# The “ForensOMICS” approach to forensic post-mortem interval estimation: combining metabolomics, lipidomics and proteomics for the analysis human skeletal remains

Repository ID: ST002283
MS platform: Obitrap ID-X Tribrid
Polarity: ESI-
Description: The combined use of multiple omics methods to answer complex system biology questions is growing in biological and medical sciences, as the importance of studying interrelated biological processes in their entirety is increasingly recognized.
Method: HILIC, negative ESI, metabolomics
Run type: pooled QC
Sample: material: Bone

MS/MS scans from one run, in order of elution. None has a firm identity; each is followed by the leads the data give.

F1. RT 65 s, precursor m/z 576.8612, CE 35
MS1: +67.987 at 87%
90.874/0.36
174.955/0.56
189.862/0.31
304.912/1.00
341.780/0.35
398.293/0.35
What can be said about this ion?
Reads as inorganic or metal-containing ion.

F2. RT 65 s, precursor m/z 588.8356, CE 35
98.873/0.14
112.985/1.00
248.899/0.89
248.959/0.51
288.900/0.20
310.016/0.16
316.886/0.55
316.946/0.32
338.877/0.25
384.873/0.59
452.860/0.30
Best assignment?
Reads as inorganic or metal-containing ion. The spectrum may be mixed.

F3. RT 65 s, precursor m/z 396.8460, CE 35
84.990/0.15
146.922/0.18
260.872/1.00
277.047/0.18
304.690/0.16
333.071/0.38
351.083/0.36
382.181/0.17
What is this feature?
Reads as inorganic or metal-containing ion. This scan alone may not settle the call. The spectrum may be mixed.

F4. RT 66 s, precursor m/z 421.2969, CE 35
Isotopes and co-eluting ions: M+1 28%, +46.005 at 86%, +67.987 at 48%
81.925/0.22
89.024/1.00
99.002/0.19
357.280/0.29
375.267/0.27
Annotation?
Tentative composition C25H41O5-.
Peaks: m/z 89.024 C3H5O3-; m/z 357.280 C24H37O2- (loss of CH2O2 + H2O)

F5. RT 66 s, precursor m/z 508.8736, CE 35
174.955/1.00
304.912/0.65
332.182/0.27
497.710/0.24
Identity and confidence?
Reads as inorganic or metal-containing ion. The spectrum may be mixed.

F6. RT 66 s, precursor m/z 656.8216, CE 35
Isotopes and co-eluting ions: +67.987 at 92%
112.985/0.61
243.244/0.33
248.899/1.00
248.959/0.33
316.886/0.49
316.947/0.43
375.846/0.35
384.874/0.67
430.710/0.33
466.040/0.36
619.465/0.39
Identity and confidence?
Reads as inorganic or metal-containing ion.

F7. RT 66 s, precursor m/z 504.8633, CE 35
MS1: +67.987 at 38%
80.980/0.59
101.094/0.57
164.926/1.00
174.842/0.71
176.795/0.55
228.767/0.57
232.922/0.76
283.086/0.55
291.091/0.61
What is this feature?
Reads as inorganic or metal-containing ion.

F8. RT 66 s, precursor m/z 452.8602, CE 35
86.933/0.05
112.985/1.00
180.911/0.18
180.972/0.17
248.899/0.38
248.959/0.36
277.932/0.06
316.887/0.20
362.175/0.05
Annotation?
Reads as inorganic or metal-containing ion. The spectrum may be mixed.
